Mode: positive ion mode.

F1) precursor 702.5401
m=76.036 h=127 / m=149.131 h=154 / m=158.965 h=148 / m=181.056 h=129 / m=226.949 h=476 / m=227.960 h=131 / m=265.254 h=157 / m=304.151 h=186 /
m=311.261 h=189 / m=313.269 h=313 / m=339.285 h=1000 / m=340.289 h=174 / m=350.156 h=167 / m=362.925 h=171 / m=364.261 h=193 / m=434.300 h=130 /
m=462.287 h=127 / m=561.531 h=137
Best ion formula, uncertain: C39H77NO7P+. Much of the strong signal is not assigned to this ion. Eluted at 13.2 min.

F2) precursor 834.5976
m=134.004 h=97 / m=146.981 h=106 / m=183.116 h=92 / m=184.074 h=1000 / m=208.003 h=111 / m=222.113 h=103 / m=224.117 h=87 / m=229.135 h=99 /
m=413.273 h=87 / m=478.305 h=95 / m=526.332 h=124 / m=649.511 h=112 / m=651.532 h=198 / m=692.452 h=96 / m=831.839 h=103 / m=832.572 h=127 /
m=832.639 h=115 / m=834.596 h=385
Likely the lipid PC 40:6 (C48H84NO8P, [M+H]+). Eluted at 12.0 min.
Peak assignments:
- 183.116 = C14H15+
- 184.074 = C5H15NO4P+
- 222.113 = C12H16NO3+
- 526.332 = C28H49NO6P+
- 834.596 = C48H85NO8P+ (precursor)

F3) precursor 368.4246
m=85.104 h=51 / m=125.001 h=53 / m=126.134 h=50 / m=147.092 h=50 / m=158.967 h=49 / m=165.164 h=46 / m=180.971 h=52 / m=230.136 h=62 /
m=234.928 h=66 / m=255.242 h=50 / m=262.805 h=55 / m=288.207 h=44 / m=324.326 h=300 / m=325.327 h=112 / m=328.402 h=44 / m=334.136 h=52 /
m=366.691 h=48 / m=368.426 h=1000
Best ion formula, uncertain: C25H54N+. Eluted at 13.2 min.

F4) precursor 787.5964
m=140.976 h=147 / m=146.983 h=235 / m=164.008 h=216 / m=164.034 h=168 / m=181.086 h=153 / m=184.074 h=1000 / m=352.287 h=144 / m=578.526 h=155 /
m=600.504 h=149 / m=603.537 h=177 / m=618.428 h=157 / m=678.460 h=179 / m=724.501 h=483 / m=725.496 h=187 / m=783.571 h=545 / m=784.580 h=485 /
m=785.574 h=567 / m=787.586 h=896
Best ion formula, uncertain: C43H84N2O8P+. Eluted at 12.5 min.

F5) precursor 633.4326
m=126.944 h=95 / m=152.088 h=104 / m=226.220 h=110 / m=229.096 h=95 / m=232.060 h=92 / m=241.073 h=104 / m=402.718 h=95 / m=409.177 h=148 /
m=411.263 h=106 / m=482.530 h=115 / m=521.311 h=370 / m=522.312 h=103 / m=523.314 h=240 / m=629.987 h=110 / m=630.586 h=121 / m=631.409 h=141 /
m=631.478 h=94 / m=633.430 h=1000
Best ion formula, uncertain: C35H62NaO8+. Eluted at 10.9 min.

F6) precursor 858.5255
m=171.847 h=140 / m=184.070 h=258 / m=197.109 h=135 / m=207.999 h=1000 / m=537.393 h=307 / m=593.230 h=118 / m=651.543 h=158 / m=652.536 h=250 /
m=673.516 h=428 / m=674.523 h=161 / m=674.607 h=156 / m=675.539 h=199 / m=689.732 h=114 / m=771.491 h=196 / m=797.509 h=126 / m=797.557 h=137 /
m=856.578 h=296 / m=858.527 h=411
A weak lead: PS 40:6, C46H78NO10P, [M+Na]+. Eluted at 13.1 min.
Peak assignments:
- 797.509 = C45H75NaO8P+ (CH3NO2 lost)
- 858.527 = C46H78NNaO10P+ (precursor)

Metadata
Sample origin: Mus musculus
Instrument: maXis
Sample: extract: methanol-water (1:1); sex: female; health: healthy; method: extraction methanol-water (1:1); C18 positive ESI; genotype: germ free
Data set: 3D Germ Free and Specific Pathogen Free Mice
Keywords: mouse
